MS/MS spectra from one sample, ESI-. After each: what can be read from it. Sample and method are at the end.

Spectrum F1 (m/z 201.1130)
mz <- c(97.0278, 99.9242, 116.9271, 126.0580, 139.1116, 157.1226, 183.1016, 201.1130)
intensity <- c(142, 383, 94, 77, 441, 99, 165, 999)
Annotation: Losses from the precursor: H2O to 183.1016. Tentative composition C10H17O4-. This scan alone may not settle the call. The spectrum may be mixed. Retention 3.4 min. Energy setting: 25.

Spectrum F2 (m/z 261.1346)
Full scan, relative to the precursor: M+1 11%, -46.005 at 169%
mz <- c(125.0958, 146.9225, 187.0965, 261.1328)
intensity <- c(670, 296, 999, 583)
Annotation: Tentative composition C12H21O6-. This scan alone may not settle the call. Retention 3.4 min. Energy setting: 25.

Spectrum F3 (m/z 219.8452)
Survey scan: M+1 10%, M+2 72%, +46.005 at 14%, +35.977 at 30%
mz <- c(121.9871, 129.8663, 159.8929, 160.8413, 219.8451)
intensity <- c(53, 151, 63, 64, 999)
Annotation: Reads as inorganic or metal-containing ion. Estimated probability 0.65. Retention 3.4 min. Energy setting: 25.

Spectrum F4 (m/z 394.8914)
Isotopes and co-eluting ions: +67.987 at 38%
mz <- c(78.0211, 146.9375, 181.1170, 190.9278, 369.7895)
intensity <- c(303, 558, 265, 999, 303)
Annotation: Reads as inorganic or metal-containing ion. Estimated probability 0.65. Retention 3.4 min. Energy setting: 25.

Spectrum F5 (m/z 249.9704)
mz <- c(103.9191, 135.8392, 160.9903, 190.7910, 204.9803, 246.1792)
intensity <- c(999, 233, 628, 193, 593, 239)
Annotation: Reads as inorganic or metal-containing ion. This scan alone may not settle the call. Estimated probability 0.78. The spectrum may be mixed. Retention 3.4 min. Energy setting: 25.

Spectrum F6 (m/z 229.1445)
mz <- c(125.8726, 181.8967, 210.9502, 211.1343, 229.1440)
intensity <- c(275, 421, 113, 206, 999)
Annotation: Losses from the precursor: H2O to 211.1343. Composition C12H21O4-; not identified further. Retention 3.4 min. Energy setting: 25.

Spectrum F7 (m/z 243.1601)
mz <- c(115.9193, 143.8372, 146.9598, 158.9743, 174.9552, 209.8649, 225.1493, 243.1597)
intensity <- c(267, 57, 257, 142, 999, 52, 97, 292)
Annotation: Tentative composition C13H23O4-. Some main peaks are unassigned, so the spectrum may be mixed. The spectrum may be mixed. Retention 3.4 min. Energy setting: 25.

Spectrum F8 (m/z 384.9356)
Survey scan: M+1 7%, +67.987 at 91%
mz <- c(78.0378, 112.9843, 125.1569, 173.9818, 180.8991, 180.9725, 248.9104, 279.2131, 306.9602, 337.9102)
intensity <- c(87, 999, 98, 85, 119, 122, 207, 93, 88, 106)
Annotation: Reads as salt cluster ion (C6O6F9Na2-). Estimated probability 0.94. Retention 3.5 min. Energy setting: 25.

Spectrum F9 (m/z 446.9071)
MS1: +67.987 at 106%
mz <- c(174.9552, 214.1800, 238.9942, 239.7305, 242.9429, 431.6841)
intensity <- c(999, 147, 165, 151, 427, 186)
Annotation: Reads as inorganic or metal-containing ion. Estimated probability 0.65. Retention 3.5 min. Energy setting: 25.

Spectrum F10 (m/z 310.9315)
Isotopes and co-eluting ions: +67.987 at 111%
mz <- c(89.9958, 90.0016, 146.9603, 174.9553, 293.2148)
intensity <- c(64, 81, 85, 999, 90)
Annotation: Reads as inorganic or metal-containing ion. Estimated probability 0.80. Retention 3.5 min. Energy setting: 25.

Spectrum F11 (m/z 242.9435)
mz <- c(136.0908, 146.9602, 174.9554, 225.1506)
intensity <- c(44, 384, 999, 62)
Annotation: Reads as inorganic or metal-containing ion. This scan alone may not settle the call. Estimated probability 0.78. The spectrum may be mixed. Retention 3.5 min. Energy setting: 25.

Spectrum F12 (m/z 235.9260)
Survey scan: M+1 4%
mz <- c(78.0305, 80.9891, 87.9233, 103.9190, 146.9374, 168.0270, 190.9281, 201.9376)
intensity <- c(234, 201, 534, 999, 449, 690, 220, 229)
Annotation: Reads as inorganic or metal-containing ion. Estimated probability 0.80. Retention 3.5 min. Energy setting: 25.

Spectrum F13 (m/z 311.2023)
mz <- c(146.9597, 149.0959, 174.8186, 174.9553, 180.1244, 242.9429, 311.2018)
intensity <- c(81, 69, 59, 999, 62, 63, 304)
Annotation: Tentative composition C21H27O2-. Some main peaks are unassigned, so the spectrum may be mixed. The spectrum may be mixed. Retention 3.5 min. Energy setting: 25.

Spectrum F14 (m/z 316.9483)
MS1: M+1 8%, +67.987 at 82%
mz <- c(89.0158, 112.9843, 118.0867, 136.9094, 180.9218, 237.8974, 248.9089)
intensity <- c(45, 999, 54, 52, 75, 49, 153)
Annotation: Reads as inorganic or metal-containing ion. Estimated probability 0.80. Retention 3.5 min. Energy setting: 25.

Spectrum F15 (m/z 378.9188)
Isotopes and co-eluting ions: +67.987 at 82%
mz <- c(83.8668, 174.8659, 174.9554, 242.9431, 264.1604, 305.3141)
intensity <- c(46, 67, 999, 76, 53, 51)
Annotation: Reads as inorganic or metal-containing ion. Estimated probability 0.65. Retention 3.5 min. Energy setting: 25.

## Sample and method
Instrument: Thermo Q Exactive Orbitrap
Study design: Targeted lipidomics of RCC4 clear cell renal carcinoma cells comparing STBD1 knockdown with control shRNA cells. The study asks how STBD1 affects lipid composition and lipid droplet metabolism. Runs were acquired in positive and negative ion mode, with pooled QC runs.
Run type: pooled QC
Method: negative ion mode
Sample metadata: material: Renal cancer cells (RCC4); chromatography: Reversed phase; ACQUITY UPLC CSH C18 (150 x 2.1mm,1.7um)
Title: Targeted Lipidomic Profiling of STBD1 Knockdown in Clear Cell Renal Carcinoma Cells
